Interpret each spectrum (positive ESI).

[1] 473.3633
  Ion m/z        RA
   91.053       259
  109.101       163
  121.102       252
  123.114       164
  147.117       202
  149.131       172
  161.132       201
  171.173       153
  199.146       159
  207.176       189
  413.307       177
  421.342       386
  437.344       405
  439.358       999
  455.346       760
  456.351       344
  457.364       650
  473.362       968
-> Composition C30H49O4+; not identified further. A better scan would help confirm this. tR 10.3 min.

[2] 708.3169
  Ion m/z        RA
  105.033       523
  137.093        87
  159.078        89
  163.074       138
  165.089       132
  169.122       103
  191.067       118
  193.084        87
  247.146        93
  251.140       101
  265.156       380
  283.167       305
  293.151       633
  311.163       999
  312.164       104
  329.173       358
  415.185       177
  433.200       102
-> Likely formula C42H42O9 ([M+NH4]+, ion C42H46NO9+). Class: Prenol lipids. Confidence 0.75. tR 9.9 min.
Peak assignments: 105.033 = C7H5O+ | 163.074 = C10H11O2+ | 169.122 = C10H17O2+ | 283.167 = C19H23O2+ | 293.151 = C20H21O2+ | 311.163 = C20H23O3+ | 329.173 = C20H25O4+ | 415.185 = C19H29NO9+• | 433.200 = C27H29O5+

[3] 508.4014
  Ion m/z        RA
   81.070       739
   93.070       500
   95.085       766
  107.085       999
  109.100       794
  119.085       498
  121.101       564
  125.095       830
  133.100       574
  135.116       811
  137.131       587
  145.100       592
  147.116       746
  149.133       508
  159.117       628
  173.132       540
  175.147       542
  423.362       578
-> Likely formula C30H50O5 ([M+NH4]+, ion C30H54NO5+). Confidence 0.81. tR 10.0 min.
Peak assignments: 81.070 = C6H9+ | 93.070 = C7H9+ | 95.085 = C7H11+ | 107.085 = C8H11+ | 109.100 = C8H13+ | 119.085 = C9H11+ | 121.101 = C9H13+ | 125.095 = C8H13O+ | 135.116 = C10H15+ | 137.131 = C10H17+ | 147.116 = C11H15+ | 149.133 = C11H17+ | 159.117 = C12H15+ | 173.132 = C13H17+ | 175.147 = C13H19+

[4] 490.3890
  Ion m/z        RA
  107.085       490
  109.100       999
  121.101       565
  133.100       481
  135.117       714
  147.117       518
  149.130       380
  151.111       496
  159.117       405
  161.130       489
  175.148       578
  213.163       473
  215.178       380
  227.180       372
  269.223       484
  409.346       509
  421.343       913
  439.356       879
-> Likely formula C30H48O4 ([M+NH4]+, ion C30H52NO4+). Confidence 0.70. tR 10.4 min.
Peak assignments: 107.085 = C8H11+ | 109.100 = C8H13+ | 121.101 = C9H13+ | 133.100 = C10H13+ | 135.117 = C10H15+ | 147.117 = C11H15+ | 151.111 = C10H15O+ | 159.117 = C12H15+ | 175.148 = C13H19+ | 213.163 = C16H21+ | 215.178 = C16H23+ | 227.180 = C17H23+ | 409.346 = C29H45O+ loss of CH7NO3

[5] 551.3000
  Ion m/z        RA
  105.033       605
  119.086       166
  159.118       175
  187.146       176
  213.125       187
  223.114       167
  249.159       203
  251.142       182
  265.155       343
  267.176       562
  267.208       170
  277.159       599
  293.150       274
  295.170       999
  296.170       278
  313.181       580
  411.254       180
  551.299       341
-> Tentative composition C33H43O7+. Confidence 0.90. tR 10.0 min.
Peak assignments: 105.033 = C7H5O+ | 119.086 = C9H11+ | 159.118 = C12H15+ | 251.142 = C18H19O+ | 267.176 = C19H23O+ | 277.159 = C20H21O+ | 295.170 = C20H23O2+ | 313.181 = C20H25O3+ | 411.254 = C26H35O4+ loss of C7H8O3 | 551.299 = C33H43O7+ precursor

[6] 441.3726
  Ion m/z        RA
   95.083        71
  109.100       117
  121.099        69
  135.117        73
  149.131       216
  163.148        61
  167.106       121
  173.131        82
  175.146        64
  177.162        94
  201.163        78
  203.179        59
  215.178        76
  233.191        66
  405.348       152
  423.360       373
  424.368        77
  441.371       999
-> Likely formula C30H48O2 ([M+H]+, ion C30H49O2+). Confidence 0.84. tR 9.8 min.
Possible structures (probability): Canophyllal, CC1C(=O)CCC2C1(C)CCC1C2(C)CCC2(C)C3CC(C)(C)CCC3(C=O)CCC12C as [M+H]+, p=6% | allobetulone, CC1(C)CCC23CCC4(C)C(CCC5C6(C)CCC(=O)C(C)(C)C6CCC54C)C2C1OC3 as [M+H]+, p=5% | Protopanaxatriol, CC(C)=CCCC(C)(O)C1CCC2(C)C1C(O)CC1C3(C)CCC(O)C(C)(C)C3C(O)CC12C as [M+H-2H2O]+, p=3% | none of these, p=86%
Peak assignments: 109.100 = C8H13+ | 135.117 = C10H15+ | 163.148 = C12H19+ | 167.106 = C10H15O2+ | 173.131 = C13H17+ | 201.163 = C15H21+ | 203.179 = C15H23+ | 215.178 = C16H23+ | 233.191 = C16H25O+ | 423.360 = C30H47O+ loss of H2O | 424.368 = C30H48O+• | 441.371 = C30H49O2+ precursor

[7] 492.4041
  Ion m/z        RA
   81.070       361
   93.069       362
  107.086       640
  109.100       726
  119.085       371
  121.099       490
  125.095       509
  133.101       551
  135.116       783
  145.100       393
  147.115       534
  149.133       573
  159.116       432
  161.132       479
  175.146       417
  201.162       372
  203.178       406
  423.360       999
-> Likely formula C30H50O4 ([M+NH4]+, ion C30H54NO4+). Confidence 0.91. tR 9.9 min.
Peak assignments: 81.070 = C6H9+ | 93.069 = C7H9+ | 107.086 = C8H11+ | 109.100 = C8H13+ | 119.085 = C9H11+ | 125.095 = C8H13O+ | 133.101 = C10H13+ | 135.116 = C10H15+ | 145.100 = C11H13+ | 149.133 = C11H17+ | 159.116 = C12H15+ | 161.132 = C12H17+ | 203.178 = C15H23+

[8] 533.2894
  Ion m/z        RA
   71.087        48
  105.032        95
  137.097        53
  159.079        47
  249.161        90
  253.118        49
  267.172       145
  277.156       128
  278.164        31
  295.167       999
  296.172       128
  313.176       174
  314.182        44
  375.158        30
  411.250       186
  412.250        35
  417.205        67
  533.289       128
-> Tentative composition C33H41O6+. Another ion of the same compound would help confirm this. Confidence 0.78. tR 10.1 min.
Peak assignments: 71.087 = C5H11+ | 105.032 = C7H5O+ | 159.079 = C11H11O+ | 295.167 = C20H23O2+ | 411.250 = C26H35O4+ loss of C7H6O2 | 417.205 = C27H29O4+ loss of C6H12O2 | 533.289 = C33H41O6+ precursor

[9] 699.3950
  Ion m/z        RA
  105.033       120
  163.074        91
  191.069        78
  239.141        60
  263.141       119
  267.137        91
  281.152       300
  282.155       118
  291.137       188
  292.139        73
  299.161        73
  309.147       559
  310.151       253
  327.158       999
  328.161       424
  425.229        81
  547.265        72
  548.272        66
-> Tentative composition C39H56NO10+. The selected precursor is its M+1 isotope peak. Confidence 0.80. tR 10.4 min.

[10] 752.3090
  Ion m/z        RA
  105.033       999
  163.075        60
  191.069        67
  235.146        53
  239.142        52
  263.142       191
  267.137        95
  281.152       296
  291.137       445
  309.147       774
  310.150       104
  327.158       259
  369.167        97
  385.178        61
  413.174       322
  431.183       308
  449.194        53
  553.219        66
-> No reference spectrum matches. Tentative formulas, best first: C43H46NO11+ (97% of fragment height). tR 9.9 min.

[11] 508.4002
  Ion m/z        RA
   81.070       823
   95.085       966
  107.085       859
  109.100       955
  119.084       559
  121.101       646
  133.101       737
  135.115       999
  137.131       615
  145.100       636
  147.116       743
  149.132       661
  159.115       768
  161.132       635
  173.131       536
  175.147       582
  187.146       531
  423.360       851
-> Likely formula C30H50O5 ([M+NH4]+, ion C30H54NO5+). Confidence 0.81. tR 10.3 min.
Peak assignments: 81.070 = C6H9+ | 95.085 = C7H11+ | 107.085 = C8H11+ | 109.100 = C8H13+ | 119.084 = C9H11+ | 121.101 = C9H13+ | 133.101 = C10H13+ | 137.131 = C10H17+ | 147.116 = C11H15+ | 149.132 = C11H17+ | 161.132 = C12H17+ | 173.131 = C13H17+

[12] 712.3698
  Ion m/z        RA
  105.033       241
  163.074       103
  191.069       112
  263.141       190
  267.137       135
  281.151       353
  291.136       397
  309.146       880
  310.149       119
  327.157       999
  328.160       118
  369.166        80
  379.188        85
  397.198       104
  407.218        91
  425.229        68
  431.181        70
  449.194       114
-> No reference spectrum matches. Tentative formulas, best first: C39H54NO11+ (97% of fragment height). tR 10.2 min.

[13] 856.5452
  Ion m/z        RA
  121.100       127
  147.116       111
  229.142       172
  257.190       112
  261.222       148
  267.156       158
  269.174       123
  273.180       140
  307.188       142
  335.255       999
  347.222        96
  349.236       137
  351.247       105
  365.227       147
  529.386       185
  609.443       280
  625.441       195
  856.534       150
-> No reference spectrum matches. No formula scored well. tR 10.1 min.

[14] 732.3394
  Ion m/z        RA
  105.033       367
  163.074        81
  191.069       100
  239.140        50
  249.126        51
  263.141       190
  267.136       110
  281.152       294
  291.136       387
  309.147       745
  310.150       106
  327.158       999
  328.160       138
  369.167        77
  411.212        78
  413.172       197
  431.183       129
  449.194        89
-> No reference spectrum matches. Tentative formulas, best first: C41H50NO11+ (97% of fragment height). tR 10.2 min.

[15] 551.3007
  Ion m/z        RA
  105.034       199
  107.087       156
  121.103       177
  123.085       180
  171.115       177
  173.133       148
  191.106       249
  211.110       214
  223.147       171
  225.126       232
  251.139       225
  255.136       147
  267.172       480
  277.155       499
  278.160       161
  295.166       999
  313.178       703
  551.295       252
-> Tentative composition C33H43O7+. tR 10.1 min.

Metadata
Sample origin: Euphorbia cyparissias
Instrument: Maxis II q-TOF
Study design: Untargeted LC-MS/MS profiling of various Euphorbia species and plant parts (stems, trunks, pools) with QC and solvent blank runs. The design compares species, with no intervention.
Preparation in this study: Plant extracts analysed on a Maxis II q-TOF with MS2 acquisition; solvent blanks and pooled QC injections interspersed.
Project: Various plant parts
